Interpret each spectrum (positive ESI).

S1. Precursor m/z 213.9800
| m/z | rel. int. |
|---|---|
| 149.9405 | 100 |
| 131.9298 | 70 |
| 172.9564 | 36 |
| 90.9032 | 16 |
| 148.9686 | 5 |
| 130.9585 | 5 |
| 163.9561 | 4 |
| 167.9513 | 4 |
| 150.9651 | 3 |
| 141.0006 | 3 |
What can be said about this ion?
Reads as inorganic or metal-containing ion. Retention 5.6 min.

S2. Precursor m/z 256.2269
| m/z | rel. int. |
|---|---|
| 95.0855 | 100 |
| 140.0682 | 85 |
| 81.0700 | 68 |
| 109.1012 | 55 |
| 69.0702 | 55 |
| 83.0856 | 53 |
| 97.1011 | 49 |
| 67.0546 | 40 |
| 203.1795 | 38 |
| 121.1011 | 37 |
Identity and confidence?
Ion C15H30NO2+, likely [M+NH4]+ of C15H26O2; structure open. Retention 5.5 min.

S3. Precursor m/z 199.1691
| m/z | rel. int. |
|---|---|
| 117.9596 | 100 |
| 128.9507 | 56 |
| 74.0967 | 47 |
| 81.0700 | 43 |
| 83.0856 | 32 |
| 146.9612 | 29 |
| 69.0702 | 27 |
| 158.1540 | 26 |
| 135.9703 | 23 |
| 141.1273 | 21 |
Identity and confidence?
Ion C12H23O2+, likely [M+H]+ of C12H22O2; structure open. Much of the strong signal is not assigned to this ion. Retention 5.4 min.

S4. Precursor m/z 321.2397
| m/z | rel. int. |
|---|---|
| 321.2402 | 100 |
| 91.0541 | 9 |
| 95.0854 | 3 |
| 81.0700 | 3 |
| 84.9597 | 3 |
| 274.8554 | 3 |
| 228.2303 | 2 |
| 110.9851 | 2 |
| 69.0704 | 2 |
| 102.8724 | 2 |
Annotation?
Ion C18H34NaO3+, likely [M+Na]+ of C18H34O3; structure open. Retention 5.7 min.
Possible structures for C18H34O3 [M+Na]+ (probability): FA 18:1+1O, CCCCCCCCC1OC1CCCCCCCC(=O)O: 46%; methyl 2-tetradecyloxirane-2-carboxylate, CCCCCCCCCCCCCCC1(C(=O)OC)CO1: 3%; none of these: 51%

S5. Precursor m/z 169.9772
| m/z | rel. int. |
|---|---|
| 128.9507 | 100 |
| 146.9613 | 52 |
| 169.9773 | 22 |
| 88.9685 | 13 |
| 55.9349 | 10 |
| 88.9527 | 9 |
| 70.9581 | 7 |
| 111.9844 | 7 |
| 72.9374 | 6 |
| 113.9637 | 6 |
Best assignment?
Reads as inorganic or metal-containing ion. Retention 5.8 min.

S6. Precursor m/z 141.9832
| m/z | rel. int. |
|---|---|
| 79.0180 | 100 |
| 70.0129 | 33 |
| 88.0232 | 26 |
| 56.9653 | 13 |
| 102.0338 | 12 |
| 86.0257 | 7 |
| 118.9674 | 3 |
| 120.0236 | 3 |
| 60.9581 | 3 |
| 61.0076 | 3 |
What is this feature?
By mass alone: 79.0180 C5H3O+. Retention 5.7 min.

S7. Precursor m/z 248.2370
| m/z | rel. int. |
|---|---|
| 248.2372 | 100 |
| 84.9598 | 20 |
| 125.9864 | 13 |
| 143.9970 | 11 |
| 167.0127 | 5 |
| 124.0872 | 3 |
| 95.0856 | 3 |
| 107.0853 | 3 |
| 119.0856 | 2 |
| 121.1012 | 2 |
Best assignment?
Tentative composition C17H30N+. This ion alone may not settle the call. Retention 5.5 min.

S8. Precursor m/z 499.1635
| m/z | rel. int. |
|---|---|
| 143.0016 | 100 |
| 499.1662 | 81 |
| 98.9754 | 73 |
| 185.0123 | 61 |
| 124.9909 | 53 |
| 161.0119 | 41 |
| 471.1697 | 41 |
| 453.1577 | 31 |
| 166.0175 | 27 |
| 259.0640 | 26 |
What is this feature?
Mass differences fit CO to 471.1697, CH2O2 to 453.1577. Retention 5.6 min.

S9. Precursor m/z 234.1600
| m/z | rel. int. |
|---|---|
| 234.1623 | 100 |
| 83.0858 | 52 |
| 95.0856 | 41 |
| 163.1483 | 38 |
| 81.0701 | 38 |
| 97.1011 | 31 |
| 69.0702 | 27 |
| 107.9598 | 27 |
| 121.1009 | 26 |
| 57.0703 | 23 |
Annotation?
By mass alone: 163.1483 C12H19+, 97.1011 C7H13+, 95.0856 C7H11+, 83.0858 C6H11+, 81.0701 C6H9+. Ranked ion formulas (unconfirmed): C13H20N3O+ 0.34. Retention 5.7 min.

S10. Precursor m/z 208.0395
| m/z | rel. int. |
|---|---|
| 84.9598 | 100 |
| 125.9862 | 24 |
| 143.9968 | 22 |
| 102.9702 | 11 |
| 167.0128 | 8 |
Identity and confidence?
Likely calcium adduct ion: CaC7H10N3O2+. Retention 5.7 min.

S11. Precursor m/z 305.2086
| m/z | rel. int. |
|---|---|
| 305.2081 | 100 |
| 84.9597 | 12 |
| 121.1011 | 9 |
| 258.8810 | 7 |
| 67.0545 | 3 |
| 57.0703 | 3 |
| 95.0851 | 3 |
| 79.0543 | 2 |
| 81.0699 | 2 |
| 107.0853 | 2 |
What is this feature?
Composition C17H30NaO3+; not identified further. This ion alone may not settle the call. Retention 5.7 min.

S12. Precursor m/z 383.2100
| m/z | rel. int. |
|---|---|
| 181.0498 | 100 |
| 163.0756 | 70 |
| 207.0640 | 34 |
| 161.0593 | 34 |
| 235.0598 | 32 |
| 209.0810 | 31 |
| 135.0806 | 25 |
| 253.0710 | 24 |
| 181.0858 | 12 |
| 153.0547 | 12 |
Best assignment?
By mass alone: 153.0547 C8H9O3+, 135.0806 C9H11O+. Retention 5.5 min.

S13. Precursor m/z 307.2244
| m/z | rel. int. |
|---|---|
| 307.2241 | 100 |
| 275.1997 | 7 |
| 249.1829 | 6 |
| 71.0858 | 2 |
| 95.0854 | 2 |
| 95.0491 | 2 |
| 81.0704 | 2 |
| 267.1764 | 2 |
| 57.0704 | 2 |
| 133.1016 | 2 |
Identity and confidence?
Tentative composition C17H32NaO3+. A better scan would help confirm this. Retention 5.5 min.

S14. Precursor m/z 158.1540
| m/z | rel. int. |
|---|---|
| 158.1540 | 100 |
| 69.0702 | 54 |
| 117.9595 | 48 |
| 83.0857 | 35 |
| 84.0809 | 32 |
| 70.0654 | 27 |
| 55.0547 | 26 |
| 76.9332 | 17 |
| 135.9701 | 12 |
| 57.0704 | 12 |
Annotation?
Ion C9H20NO+, likely [M+H]+ of C9H19NO; structure open. Retention 5.7 min.

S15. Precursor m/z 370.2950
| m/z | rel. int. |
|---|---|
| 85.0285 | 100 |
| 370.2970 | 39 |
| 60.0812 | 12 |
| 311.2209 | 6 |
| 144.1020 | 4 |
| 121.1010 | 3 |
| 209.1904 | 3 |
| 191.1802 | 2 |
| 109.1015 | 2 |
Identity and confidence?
Ion C21H40NO4+, likely [M]+ of C21H40NO4; structure open. Retention 5.7 min.

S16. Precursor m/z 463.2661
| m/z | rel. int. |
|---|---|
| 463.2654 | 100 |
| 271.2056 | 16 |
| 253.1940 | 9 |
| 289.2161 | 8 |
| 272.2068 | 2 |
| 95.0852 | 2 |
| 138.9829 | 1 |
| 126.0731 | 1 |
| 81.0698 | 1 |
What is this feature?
Tentative composition C22H35N6O5+. A better scan would help confirm this. Retention 5.7 min.
Possible structures for C22H31N5O5 [M+NH4]+ (probability): Admilparant, CCCN(C)C(=O)OCc1c(-c2ccc(OC3CCCC(C(=O)O)C3)c(C)n2)nnn1C: 33%; none of these: 67%

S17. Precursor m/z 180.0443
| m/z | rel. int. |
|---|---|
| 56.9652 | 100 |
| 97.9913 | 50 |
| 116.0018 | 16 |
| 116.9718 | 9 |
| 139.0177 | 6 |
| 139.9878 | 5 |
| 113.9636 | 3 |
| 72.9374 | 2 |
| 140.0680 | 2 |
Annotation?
Likely calcium adduct ion: CaC6H10N3O+. Retention 5.5 min.

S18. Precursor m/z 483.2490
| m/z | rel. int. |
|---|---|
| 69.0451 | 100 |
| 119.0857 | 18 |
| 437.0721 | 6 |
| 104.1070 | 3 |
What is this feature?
By mass alone: 119.0857 C9H11+, 69.0451 C3H5N2+. Ranked ion formulas (unconfirmed): C27H35N2O6+ 0.57. Retention 5.6 min.

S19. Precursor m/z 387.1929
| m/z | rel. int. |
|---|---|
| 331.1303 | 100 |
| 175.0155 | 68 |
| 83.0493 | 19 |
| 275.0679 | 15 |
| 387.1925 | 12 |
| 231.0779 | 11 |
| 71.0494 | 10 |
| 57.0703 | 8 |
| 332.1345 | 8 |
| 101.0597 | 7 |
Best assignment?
Mass differences fit C4H8 to 331.1303. Tentative composition C21H27N2O5+. Retention 5.5 min.

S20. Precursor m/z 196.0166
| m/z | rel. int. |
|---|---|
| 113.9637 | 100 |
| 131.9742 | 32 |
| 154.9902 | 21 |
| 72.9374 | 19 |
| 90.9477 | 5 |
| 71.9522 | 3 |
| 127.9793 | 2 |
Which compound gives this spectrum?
Reads as inorganic or metal-containing ion. Retention 5.8 min.

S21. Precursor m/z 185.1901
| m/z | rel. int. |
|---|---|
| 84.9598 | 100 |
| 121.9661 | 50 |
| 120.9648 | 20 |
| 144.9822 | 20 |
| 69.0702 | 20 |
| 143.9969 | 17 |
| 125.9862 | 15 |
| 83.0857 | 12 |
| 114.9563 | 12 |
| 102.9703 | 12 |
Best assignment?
Tentative composition C12H25O+. Much of the strong signal is not assigned to this ion. Retention 5.5 min.

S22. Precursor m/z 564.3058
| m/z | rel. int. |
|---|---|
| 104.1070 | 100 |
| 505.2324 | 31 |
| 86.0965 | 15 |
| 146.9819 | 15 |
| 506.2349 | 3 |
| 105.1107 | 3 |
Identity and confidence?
Mass differences fit C3H9N to 505.2324. Tentatively the lipid LPC 20:5 (C28H48NO7P, [M+Na]+). Retention 5.8 min.

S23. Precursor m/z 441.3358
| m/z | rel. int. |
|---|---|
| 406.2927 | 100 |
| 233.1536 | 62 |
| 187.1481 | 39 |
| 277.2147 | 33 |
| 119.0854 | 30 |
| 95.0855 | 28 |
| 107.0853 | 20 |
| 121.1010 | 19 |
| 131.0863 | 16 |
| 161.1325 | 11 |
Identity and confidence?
Composition C29H45O3+; not identified further. Retention 5.8 min.
Possible structures for C29H44O3 [M+H]+ (probability): Akebonic Acid, C=C1CCC2(C(=O)O)CCC3(C)C(=CCC4C5(C)CCC(O)C(C)(C)C5CCC43C)C2C1: 19%; CC1=CCC(C(=O)O)C2CCC3(C)C(=CCC4C5(C)CCC(O)C(C)(C)C5CCC43C)C12: 4%; Pfaffic acid, CC12CCC3(C(=O)O)C(C1)C1=CCC4C5(C)CCC(O)C(C)(C)C5CCC4(C)C1(C)CC23: 3%; none of these: 74%

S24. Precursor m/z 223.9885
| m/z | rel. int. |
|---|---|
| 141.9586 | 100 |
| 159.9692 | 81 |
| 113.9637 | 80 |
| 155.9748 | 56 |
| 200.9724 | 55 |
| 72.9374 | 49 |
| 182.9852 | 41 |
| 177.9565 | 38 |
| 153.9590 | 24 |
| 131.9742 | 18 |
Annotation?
Reads as inorganic or metal-containing ion. Retention 5.7 min.

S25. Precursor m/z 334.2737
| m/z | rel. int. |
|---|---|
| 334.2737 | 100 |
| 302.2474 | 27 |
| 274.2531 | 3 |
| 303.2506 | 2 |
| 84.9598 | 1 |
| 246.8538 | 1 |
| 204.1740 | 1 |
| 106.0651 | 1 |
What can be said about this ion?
Mass differences fit CH4O to 302.2474. Ion C21H36NO2+, likely [M+H]+ of C21H35NO2; structure open. Retention 5.6 min.

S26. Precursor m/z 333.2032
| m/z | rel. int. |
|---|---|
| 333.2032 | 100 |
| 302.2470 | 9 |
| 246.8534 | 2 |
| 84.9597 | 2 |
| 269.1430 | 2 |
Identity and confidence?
Composition C18H30NaO4+; not identified further. This ion alone may not settle the call. Retention 5.5 min.

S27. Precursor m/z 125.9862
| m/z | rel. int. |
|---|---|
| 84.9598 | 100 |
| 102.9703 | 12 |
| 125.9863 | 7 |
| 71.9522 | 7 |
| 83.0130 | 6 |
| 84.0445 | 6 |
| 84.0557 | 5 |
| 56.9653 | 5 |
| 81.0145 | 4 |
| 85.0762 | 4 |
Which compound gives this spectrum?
Likely calcium adduct ion: CaC3H4NO2+. Retention 5.7 min.

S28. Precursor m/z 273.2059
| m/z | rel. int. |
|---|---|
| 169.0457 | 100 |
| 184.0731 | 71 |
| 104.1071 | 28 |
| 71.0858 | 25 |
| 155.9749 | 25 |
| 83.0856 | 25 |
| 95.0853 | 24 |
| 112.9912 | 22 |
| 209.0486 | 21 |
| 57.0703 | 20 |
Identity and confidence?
By mass alone: 95.0853 C7H11+, 83.0856 C6H11+, 71.0858 C5H11+, 57.0703 C4H9+. Retention 5.6 min.

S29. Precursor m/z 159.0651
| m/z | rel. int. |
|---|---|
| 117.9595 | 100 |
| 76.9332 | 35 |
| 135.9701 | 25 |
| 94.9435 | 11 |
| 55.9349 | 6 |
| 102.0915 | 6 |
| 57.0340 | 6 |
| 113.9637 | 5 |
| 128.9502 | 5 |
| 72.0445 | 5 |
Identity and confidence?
Tentative composition C7H11O4+. A better scan would help confirm this. Much of the strong signal is not assigned to this ion. Retention 5.5 min.

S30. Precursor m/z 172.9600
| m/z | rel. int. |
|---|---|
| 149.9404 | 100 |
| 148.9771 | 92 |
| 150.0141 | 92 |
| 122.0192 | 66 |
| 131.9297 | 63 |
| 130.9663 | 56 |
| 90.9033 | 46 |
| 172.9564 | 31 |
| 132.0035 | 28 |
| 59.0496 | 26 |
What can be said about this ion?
Reads as inorganic or metal-containing ion. Retention 5.7 min.

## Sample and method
Sample origin: Mus musculus
Mass spectrometer: Q Exactive
This injection: method: C18 reverse phase, positive mode, Q Exactive; treatment: sleep deprivation; strain: C57BL/6N; extract: methanol-water (4:1); material: serum
Data set: ONR Primary - plasma
